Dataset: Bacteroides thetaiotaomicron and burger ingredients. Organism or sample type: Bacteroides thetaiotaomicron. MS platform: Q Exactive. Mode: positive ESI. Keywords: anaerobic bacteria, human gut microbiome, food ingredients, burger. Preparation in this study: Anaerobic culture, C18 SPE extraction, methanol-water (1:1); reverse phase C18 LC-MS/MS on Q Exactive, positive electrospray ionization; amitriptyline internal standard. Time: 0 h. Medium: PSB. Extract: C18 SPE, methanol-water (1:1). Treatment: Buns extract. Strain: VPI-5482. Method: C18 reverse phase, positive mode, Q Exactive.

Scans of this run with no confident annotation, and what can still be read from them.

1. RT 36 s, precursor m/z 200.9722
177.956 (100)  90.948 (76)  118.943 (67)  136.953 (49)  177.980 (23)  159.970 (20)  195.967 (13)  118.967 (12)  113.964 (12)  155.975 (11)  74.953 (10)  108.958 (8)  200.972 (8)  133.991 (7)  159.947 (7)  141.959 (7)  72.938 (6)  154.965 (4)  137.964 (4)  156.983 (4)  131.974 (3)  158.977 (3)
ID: Likely inorganic or metal-containing ion.

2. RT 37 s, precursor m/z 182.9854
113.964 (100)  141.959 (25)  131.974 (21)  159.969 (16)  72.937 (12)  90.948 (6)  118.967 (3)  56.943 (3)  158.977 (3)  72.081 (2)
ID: Likely inorganic or metal-containing ion.

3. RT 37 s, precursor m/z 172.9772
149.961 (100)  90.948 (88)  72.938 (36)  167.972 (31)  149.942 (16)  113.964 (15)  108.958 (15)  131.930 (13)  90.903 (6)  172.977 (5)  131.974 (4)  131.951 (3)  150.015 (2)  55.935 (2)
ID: Likely inorganic or metal-containing ion.

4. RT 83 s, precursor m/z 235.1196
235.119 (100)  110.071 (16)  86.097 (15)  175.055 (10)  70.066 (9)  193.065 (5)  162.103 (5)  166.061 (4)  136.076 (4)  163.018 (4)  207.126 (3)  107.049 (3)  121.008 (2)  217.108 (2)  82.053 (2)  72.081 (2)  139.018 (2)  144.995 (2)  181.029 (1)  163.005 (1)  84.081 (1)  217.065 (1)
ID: [M+H]+ of C11H14N4O2; best candidate, uncertain: Cyclo(his-pro), O=C1C(Cc2cnc[nH]2)N=C(O)C2CCCN12. Class: Carboxylic acids and derivatives.
Structure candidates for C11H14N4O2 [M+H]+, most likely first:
Cyclo(his-pro), O=C1C(Cc2cnc[nH]2)N=C(O)C2CCCN12 69%
something else 31%
Peak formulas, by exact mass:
70.066: C4H8N+
72.081: C4H10N+
84.081: C5H10N+
86.097: C5H12N+
107.049: C7H7O+
110.071: C5H8N3+
136.076: C8H10NO+
162.103: C9H12N3+
166.061: C7H8N3O2+
217.108: C11H13N4O+
235.119: precursor

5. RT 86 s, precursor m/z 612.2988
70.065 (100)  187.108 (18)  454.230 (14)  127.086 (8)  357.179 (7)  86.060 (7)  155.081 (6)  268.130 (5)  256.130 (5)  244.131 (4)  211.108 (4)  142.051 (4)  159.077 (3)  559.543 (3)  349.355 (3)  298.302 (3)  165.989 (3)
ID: Ion C26H42N7O10+, likely [M+H]+ of C26H41N7O10; structure open. Class: Polypeptides.
Peak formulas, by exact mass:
70.065: C4H8N+
86.060: C4H8NO+
127.086: C6H11N2O+
155.081: C7H11N2O2+
187.108: C8H15N2O3+
244.131: C11H14N7+
268.130: C12H18N3O4+
454.230: C20H32N5O7+

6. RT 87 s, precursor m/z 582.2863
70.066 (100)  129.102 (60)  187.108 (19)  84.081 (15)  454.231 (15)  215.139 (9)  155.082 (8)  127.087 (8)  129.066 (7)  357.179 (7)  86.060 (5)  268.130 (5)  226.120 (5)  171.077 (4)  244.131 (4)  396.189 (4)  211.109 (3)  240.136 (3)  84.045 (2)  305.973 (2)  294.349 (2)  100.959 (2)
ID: Best ion formula, uncertain: C25H40N7O9+.
Peak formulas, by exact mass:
70.066: C4H8N+
84.081: C5H10N+
86.060: C4H8NO+
127.087: C6H11N2O+
129.066: C5H9N2O2+
129.102: C6H13N2O+
155.082: C7H11N2O2+
171.077: C7H11N2O3+
187.108: C8H15N2O3+
215.139: C10H19N2O3+
226.120: C10H16N3O3+
244.131: C11H14N7+

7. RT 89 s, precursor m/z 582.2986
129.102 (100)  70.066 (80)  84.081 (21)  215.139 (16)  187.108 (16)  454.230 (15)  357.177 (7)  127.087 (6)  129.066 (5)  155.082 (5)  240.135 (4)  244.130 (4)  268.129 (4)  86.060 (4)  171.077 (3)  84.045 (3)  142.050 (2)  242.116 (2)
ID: Tentative formulas, best first: C23H44N5O12+ 0.77. The first would be C23H43N5O12 as [M+H]+. Under C23H44N5O12+: main product ions: 357.177 C15H25N4O6+, 215.139 C10H19N2O3+, 187.108 C8H15N2O3+, 155.082 C7H11N2O2+, 129.102 C6H13N2O+, 129.066 C5H9N2O2+, 127.087 C6H11N2O+, 84.081 C5H10N+, 70.066 C4H8N+.

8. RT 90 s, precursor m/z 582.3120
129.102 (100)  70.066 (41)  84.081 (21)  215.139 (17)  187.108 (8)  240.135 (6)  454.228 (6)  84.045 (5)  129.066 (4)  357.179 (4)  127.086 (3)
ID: Low-mass fragments fit 129.102 C6H13N2O+, 84.081 C5H10N+, 84.045 C4H6NO+, 70.066 C4H8N+.

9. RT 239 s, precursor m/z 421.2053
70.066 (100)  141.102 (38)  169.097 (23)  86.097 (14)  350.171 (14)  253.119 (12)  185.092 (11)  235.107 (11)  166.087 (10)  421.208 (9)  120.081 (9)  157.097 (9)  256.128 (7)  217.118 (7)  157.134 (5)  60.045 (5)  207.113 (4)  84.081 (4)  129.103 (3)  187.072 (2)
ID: Low-mass fragments fit 169.097 C8H13N2O2+, 166.087 C9H12NO2+, 157.097 C7H13N2O2+, 141.102 C7H13N2O+, 120.081 C8H10N+, 86.097 C5H12N+, 70.066 C4H8N+.

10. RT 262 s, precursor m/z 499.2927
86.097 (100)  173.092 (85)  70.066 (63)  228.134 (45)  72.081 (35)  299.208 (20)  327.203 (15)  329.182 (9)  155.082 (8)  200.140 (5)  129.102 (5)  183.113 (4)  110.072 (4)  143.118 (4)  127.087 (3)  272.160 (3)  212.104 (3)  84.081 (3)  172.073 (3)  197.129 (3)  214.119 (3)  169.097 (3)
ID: Low-mass fragments fit 173.092 C7H13N2O3+, 155.082 C7H11N2O2+, 86.097 C5H12N+, 72.081 C4H10N+, 70.066 C4H8N+.

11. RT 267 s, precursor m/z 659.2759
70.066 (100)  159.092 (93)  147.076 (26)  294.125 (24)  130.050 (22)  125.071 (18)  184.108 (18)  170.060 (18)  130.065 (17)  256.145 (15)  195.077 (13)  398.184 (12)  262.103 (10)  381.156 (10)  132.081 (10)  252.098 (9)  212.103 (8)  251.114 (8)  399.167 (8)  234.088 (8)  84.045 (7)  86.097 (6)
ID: Likely NC(=O)CCC(NC(=O)C(CC(=O)O)NC(=O)C(Cc1c[nH]c2ccccc12)NC(=O)C1CCCN1C(=O)C(N)CC(N)=O)C(=O)O or a close isomer (C29H38N8O10, [M+H]+).
Structure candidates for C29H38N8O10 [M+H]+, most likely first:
NC(=O)CCC(NC(=O)C(CC(=O)O)NC(=O)C(Cc1c[nH]c2ccccc12)NC(=O)C1CCCN1C(=O)C(N)CC(N)=O)C(=O)O 74%
something else 26%
Peak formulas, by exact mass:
70.066: C4H8N+
84.045: C4H6NO+
86.097: C5H12N+
125.071: C6H9N2O+
130.050: C5H8NO3+
130.065: C9H8N+
132.081: C9H10N+
147.076: C5H11N2O3+
159.092: C10H11N2+
170.060: C11H8NO+
184.108: C8H14N3O2+
195.077: C9H11N2O3+
212.103: C9H14N3O3+
234.088: C11H12N3O3+
251.114: C11H15N4O3+
252.098: C11H14N3O4+
256.145: C15H18N3O+
262.103: C9H16N3O6+
294.125: C19H18O3+•
381.156: C20H21N4O4+
398.184: C20H24N5O4+

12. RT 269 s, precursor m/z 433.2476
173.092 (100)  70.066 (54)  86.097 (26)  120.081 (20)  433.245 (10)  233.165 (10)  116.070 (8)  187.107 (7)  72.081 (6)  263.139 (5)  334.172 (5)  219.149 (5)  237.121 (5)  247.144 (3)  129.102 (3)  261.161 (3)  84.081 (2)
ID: Low-mass fragments fit 173.092 C7H13N2O3+, 120.081 C8H10N+, 116.070 C5H10NO2+, 86.097 C5H12N+, 72.081 C4H10N+, 70.066 C4H8N+.

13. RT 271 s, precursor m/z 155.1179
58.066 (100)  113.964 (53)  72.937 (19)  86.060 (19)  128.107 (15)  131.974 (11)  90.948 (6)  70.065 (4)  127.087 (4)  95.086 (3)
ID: Ion C8H15N2O+, likely [M+H]+ of C8H14N2O; structure open.
Structure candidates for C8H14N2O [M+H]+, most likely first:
N-(2-cyanopropan-2-yl)-2-methylpropanamide, CC(C)C(=O)NC(C)(C)C#N 9%
N-(1-cyanopropyl)butanamide, CCCC(=O)NC(C#N)CC 7%
N-(1-cyanopropyl)-2-methylpropanamide, CCC(C#N)NC(=O)C(C)C 6%
something else 78%
Peak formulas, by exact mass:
58.066: C3H8N+
86.060: C4H8NO+
128.107: C7H14NO+

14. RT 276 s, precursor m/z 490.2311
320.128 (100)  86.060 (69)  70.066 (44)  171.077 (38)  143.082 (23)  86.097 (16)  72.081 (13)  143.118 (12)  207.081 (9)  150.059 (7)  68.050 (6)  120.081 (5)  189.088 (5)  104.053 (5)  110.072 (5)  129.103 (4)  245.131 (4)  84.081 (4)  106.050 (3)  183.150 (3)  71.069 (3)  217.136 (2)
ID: Best ion formula, uncertain: C20H36N5O7S+.
Peak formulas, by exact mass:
68.050: C4H6N+
70.066: C4H8N+
72.081: C4H10N+
86.060: C4H8NO+
86.097: C5H12N+
104.053: C4H10NS+
110.072: C5H8N3+
120.081: C8H10N+
143.082: C6H11N2O2+
143.118: C7H15N2O+
150.059: C5H12NO2S+
171.077: C7H11N2O3+
189.088: C7H13N2O4+
207.081: C15H11O+
320.128: C12H22N3O5S+

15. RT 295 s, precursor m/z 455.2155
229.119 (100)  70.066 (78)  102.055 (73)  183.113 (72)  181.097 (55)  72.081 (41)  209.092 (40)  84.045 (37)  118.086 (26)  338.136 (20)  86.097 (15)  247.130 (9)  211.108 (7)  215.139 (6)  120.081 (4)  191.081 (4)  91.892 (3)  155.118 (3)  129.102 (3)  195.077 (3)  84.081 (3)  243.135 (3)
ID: Ion C20H31N4O8+, likely [M+H]+ of C20H30N4O8; structure open. Class: Polypeptides.
Structure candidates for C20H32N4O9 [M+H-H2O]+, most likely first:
CC(C)C(NC(=O)C(CCC(=O)O)NC(=O)C1CCCN1C(=O)C(N)CCC(=O)O)C(=O)O (in silico) 10%
something else 90%
Peak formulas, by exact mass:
70.066: C4H8N+
72.081: C4H10N+
84.045: C4H6NO+
86.097: C5H12N+
102.055: C4H8NO2+
118.086: C5H12NO2+
181.097: C9H13N2O2+
183.113: C9H15N2O2+
209.092: C10H13N2O3+
211.108: C10H15N2O3+
215.139: C10H19N2O3+
229.119: C10H17N2O4+
247.130: C10H19N2O5+
338.136: C15H20N3O6+

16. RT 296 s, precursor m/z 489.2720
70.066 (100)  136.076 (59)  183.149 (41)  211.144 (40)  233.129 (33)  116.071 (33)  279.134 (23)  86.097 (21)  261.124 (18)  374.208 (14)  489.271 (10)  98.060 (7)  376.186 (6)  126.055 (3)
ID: [M+H]+ of C25H36N4O6; a weak lead is CC(C)CC(N)C(=O)N1CCCC1C(=O)NC(Cc1ccc(O)cc1)C(=O)N1CCCC1C(=O)O or something close to it. Class: Polypeptides.
Structure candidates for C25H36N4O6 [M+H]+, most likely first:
CC(C)CC(N)C(=O)N1CCCC1C(=O)NC(Cc1ccc(O)cc1)C(=O)N1CCCC1C(=O)O 67%
CCC(C)C(N)C(=O)N1CCCC1C(=O)NC(Cc1ccc(O)cc1)C(=O)N1CCCC1C(=O)O (in silico) 4%
something else 29%
Peak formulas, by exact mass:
70.066: C4H8N+
86.097: C5H12N+
98.060: C5H8NO+
116.071: C5H10NO2+
136.076: C8H10NO+
183.149: C10H19N2O+
211.144: C11H19N2O2+
233.129: C13H17N2O2+
261.124: C14H17N2O3+
279.134: C14H19N2O4+
374.208: C20H28N3O4+
376.186: C19H26N3O5+
489.271: precursor

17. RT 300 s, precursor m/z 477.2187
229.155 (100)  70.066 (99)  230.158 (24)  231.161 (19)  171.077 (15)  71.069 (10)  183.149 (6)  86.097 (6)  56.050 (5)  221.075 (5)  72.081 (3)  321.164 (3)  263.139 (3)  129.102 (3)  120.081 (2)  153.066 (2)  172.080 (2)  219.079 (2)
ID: Low-mass fragments fit 171.077 C7H11N2O3+, 86.097 C5H12N+, 70.066 C4H8N+, 56.050 C3H6N+.

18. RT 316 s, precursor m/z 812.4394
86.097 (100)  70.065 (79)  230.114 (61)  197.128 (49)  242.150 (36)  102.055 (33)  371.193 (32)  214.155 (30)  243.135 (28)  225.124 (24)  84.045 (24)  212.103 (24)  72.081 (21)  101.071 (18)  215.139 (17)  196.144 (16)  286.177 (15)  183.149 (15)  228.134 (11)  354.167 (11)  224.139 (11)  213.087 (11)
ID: Low-mass fragments fit 102.055 C4H8NO2+, 101.071 C4H9N2O+, 86.097 C5H12N+, 84.045 C4H6NO+, 72.081 C4H10N+, 70.065 C4H8N+.

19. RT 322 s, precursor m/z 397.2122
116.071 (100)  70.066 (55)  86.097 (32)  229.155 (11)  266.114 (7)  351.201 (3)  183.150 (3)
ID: Tentative formulas, best first: C23H29N2O4+ 0.85. The first would be C23H28N2O4 as [M+H]+. Under C23H29N2O4+: fragment formulas: 229.155 C11H21N2O3+, 116.071 C5H10NO2+, 86.097 C5H12N+, 70.066 C4H8N+.

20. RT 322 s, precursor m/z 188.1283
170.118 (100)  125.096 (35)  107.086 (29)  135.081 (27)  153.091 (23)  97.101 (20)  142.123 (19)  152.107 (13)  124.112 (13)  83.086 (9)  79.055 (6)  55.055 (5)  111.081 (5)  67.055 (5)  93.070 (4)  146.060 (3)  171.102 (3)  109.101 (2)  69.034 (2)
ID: [M+H]+ of C9H17NO3; best candidate, uncertain: 9-amino-9-oxononanoic acid, NC(=O)CCCCCCCC(=O)O. Class: Fatty Acyls.
Structure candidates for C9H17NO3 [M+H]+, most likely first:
9-amino-9-oxononanoic acid, NC(=O)CCCCCCCC(=O)O 53%
8-amino-7-oxononanoic acid, CC(N)C(=O)CCCCCC(=O)O 7%
8-amino-2-methyl-8-oxooctanoic acid, CC(CCCCCC(N)=O)C(=O)O 5%
something else 35%
Peak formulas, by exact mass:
55.055: C4H7+
67.055: C5H7+
79.055: C6H7+
83.086: C6H11+
97.101: C7H13+
107.086: C8H11+
111.081: C7H11O+
124.112: C8H14N+
125.096: C8H13O+
135.081: C9H11O+
142.123: C8H16NO+
152.107: C9H14NO+
153.091: C9H13O2+
170.118: C9H16NO2+

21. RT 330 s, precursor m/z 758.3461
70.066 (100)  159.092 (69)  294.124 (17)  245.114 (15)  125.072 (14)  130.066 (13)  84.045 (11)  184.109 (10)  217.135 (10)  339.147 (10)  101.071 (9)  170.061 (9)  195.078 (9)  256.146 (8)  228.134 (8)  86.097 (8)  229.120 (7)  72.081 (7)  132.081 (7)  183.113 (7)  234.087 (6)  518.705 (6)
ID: Ion C34H48N9O11+, likely [M+H]+ of C34H47N9O11; structure open.
Peak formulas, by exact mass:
70.066: C4H8N+
72.081: C4H10N+
84.045: C4H6NO+
86.097: C5H12N+
101.071: C4H9N2O+
125.072: C6H9N2O+
130.066: C9H8N+
132.081: C9H10N+
159.092: C10H11N2+
183.113: C9H15N2O2+
228.134: C10H18N3O3+
229.120: C11H13N6+
234.087: C11H12N3O3+
294.124: C17H16N3O2+

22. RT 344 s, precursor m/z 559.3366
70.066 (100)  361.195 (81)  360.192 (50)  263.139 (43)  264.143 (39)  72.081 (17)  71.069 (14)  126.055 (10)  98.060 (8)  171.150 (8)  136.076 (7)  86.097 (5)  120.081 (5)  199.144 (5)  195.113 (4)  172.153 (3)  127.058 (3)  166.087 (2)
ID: Low-mass fragments fit 171.150 C9H19N2O+, 136.076 C8H10NO+, 126.055 C6H8NO2+, 98.060 C5H8NO+, 86.097 C5H12N+, 72.081 C4H10N+, 70.066 C4H8N+.
